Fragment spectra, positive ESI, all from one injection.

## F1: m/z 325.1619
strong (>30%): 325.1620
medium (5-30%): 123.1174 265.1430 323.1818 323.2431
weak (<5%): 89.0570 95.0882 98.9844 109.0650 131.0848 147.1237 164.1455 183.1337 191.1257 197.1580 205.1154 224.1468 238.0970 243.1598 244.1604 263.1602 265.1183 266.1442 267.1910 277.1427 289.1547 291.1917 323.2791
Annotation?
Ion formula probably C15H26NaO6+. It comes off at 5.1 min.

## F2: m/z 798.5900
strong (>30%): 355.2623 373.2743 [C24H37O3+] 391.2853 [C24H39O4+] 408.3107 [C24H42NO4+] 413.2674
medium (5-30%): 319.2430 [C24H31+] 337.2529 [C24H33O+] 338.2569 356.2682 357.2725 374.2772 392.2899 409.3135 414.2657 [C25H36NO4+] 447.2404 782.5663
weak (<5%): 199.1517 225.1645 245.1546 [C16H21O2+] 259.1664 410.3292 431.2806
Which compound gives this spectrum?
Ion formula probably C48H80NO8+. Another ion of the same compound would help confirm this. It comes off at 5.2 min.

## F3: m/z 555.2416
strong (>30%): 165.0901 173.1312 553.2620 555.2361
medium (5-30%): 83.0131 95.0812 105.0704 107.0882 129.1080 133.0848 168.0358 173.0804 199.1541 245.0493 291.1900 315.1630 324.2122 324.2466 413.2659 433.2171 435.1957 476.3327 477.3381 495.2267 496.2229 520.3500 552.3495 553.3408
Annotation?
Fragments with one fitting formula: 105.0704 C8H9+, 83.0131 C4H3O2+. It comes off at 5.2 min.

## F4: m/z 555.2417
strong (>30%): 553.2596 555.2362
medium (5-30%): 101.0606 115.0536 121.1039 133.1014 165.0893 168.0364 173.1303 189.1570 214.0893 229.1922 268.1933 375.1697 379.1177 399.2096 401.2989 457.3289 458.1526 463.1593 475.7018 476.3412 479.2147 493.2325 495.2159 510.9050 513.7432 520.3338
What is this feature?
Fragments with one fitting formula: 133.1014 C10H13+. It comes off at 5.2 min.

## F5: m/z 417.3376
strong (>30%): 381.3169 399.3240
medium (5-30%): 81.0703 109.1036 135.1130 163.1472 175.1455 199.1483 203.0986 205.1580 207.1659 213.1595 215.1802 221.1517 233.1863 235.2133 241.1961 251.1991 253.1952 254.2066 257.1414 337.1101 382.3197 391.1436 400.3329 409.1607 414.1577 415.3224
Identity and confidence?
Ion formula probably C27H45O3+. It comes off at 5.2 min.

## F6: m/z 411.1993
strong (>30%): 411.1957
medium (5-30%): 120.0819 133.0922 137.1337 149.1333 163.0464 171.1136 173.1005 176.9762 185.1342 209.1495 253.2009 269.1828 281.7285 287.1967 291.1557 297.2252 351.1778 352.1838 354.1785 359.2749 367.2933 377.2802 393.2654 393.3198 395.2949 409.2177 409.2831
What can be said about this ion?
Precursor loses C2H4O2 to 351.1778. Fragments with one fitting formula: 171.1136 C8H15N2O2+, 149.1333 C11H17+. It comes off at 5.2 min.

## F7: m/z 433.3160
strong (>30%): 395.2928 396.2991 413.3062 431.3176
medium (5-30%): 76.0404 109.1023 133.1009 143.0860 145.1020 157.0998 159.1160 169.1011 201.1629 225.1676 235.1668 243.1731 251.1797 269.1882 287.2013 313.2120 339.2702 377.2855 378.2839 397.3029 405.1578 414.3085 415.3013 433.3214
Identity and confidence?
Fragments with one fitting formula: 169.1011 C13H13+, 145.1020 C11H13+, 143.0860 C11H11+, 133.1009 C10H13+. It comes off at 5.3 min.

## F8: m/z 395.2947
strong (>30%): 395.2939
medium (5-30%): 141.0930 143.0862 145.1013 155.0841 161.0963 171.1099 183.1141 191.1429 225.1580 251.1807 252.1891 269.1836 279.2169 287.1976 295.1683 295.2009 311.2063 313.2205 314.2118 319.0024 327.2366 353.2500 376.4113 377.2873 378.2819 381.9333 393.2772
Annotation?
Ion formula probably C27H39O2+. It comes off at 5.3 min.

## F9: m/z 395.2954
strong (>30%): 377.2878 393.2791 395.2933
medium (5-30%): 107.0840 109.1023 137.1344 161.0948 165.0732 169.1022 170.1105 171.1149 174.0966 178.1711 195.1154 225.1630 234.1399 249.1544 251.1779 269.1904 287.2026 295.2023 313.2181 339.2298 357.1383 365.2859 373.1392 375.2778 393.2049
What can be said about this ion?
Precursor loses CH2O to 365.2859. It comes off at 5.3 min.

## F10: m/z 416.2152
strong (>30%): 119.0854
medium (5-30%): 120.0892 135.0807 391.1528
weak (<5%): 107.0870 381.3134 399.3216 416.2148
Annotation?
Fragments with one fitting formula: 135.0807 C9H11O+, 119.0854 C9H11+. It comes off at 5.3 min.

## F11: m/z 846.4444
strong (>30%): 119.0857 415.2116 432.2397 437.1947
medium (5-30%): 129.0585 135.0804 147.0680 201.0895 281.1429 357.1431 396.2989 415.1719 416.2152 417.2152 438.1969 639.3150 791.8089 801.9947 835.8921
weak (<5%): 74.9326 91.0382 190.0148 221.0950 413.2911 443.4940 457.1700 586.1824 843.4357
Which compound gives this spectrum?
Fragments with one fitting formula: 135.0804 C9H11O+, 119.0857 C9H11+. It comes off at 5.3 min.

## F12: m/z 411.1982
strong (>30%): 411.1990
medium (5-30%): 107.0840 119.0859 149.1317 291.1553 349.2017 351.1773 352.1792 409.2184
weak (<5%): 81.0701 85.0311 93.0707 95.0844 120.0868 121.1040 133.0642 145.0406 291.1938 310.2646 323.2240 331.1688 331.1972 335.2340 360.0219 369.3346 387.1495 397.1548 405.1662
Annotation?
Ion formula probably C19H32NaO8+. This scan alone may not settle the call. It comes off at 5.3 min.

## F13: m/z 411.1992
strong (>30%): 411.2004 [C19H32NaO8+ (precursor)]
medium (5-30%): 149.1323 [C11H17+] 351.1773 [C17H28NaO6+ loss of C2H4O2] 409.2224
weak (<5%): 79.0556 83.0847 [C6H11+] 85.0275 95.0850 [C7H11+] 107.0860 [C8H11+] 119.0840 121.1057 135.0785 [C7H12NaO+] 136.0531 147.1159 150.1354 159.1246 170.0792 175.1553 197.0409 199.1442 265.2072 272.2430 291.1537 369.1352 387.1580 395.2634 398.6605 405.1592
Best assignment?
Ion formula probably C19H32NaO8+. This scan alone may not settle the call. It comes off at 5.3 min.

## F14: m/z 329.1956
strong (>30%): 107.0861 [C8H11+] 121.1019 [C9H13+] 149.1325 [C11H17+]
medium (5-30%): 77.0070 79.0537 [C6H7+] 93.0692 [C7H9+] 95.0854 [C7H11+] 123.0553 137.1005 145.0940 145.1086 150.1351 197.1528 204.1345 217.0858 243.1831 275.2038 327.2748 327.2997
weak (<5%): 87.0266 167.1441 [C11H19O+] 175.1465 204.2503 245.0501 270.0994 286.9710 327.2022 327.2358
What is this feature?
The ion is C17H29O6+. This scan alone may not settle the call. It comes off at 5.3 min.

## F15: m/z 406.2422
strong (>30%): 149.1325 [C11H17+] 329.1942
medium (5-30%): 98.0629 107.0859 [C8H11+] 109.0934 119.0880 121.1009 [C9H13+] 147.1204 150.1347 209.1479 225.1705 269.1697 270.1721 285.2169 293.1510 327.2187 329.1520 330.1928 [C16H28NO6+ loss of C3H8O2] 363.0724
weak (<5%): 147.0954 163.1457 189.1759 265.2112 281.1935 316.3006 323.1494 398.2227 404.2626
What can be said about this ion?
Likely formula C19H32O8 ([M+NH4]+, ion C19H36NO8+). This scan alone may not settle the call. It comes off at 5.3 min.
Possible structures for C19H32O8 [M+NH4]+ (probability): CCC=CCC1C(CC(=O)OC)CCC1OC1OC(CO)C(O)C(O)C1O 0.10; CCC=CCC1CCCC(C(=O)OC)C1OC1OC(CO)C(O)C(O)C1O 0.04; Rehmaionoside C, CC(=O)C=CC1(O)C(C)(C)CCCC1(C)OC1OC(CO)C(O)C(O)C1O 0.03; not listed 0.83

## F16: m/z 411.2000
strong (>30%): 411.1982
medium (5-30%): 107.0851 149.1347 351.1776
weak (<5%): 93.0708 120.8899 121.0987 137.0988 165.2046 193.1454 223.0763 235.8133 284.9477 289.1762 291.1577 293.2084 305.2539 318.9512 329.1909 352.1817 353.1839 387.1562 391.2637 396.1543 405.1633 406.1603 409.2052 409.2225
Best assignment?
The ion is C19H32NaO8+. This scan alone may not settle the call. It comes off at 5.3 min.

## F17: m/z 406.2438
strong (>30%): 149.1323 [C11H17+] 329.1958 [C17H29O6+ loss of C2H7NO2]
medium (5-30%): 93.0706 [C7H9+] 107.0861 [C8H11+] 109.0991 147.1142 150.1341 209.1582 269.1733 327.2206 330.1973 380.7378 401.1614
weak (<5%): 77.0387 95.0857 [C7H11+] 121.0942 151.1713 167.1469 172.9556 177.1180 179.1493 213.0296 214.1117 224.2122 268.2025 273.8103 349.1872 389.8279
What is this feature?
Ion formula probably C19H36NO8+. This scan alone may not settle the call. It comes off at 5.4 min.
Possible structures for C19H32O8 [M+NH4]+ (probability): icariside B5, CC1=CC(=O)CC(C)(C)C1(O)CCC(C)OC1OC(CO)C(O)C(O)C1O 0.06; Rehmaionoside C, CC(=O)C=CC1(O)C(C)(C)CCCC1(C)OC1OC(CO)C(O)C(O)C1O 0.04; not listed 0.90

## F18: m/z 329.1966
strong (>30%): 149.1326 [C11H17+]
medium (5-30%): 81.0728 83.0869 93.0701 [C7H9+] 95.0872 107.0840 108.0910 121.1026 126.1307 143.0882 150.1334 167.1476 207.1733 209.1526 257.1208 266.2090 327.2549 329.1971 [C17H29O6+ (precursor)]
weak (<5%): 214.1719 221.1579 233.1524 309.2272
What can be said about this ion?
Likely formula C17H28O6 ([M+H]+, ion C17H29O6+). This scan alone may not settle the call. It comes off at 5.4 min.

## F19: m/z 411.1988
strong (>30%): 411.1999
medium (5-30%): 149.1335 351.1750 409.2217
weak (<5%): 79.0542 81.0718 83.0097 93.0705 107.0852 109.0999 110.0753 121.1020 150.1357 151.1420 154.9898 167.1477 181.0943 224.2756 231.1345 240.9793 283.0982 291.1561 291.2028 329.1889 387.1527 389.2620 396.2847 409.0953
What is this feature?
Ion formula probably C19H32NaO8+. This scan alone may not settle the call. It comes off at 5.4 min.

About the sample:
Species: Homo sapiens
Mass spectrometer: maXis impact HD
Preparation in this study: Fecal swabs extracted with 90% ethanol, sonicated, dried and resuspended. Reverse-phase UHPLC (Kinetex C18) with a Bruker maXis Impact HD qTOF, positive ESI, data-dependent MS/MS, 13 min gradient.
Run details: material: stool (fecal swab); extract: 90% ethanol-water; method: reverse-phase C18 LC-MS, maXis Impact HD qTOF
Data set: American Gut Phase 1 - Metabolomics
Tags: human, stool, fecal, metabolome
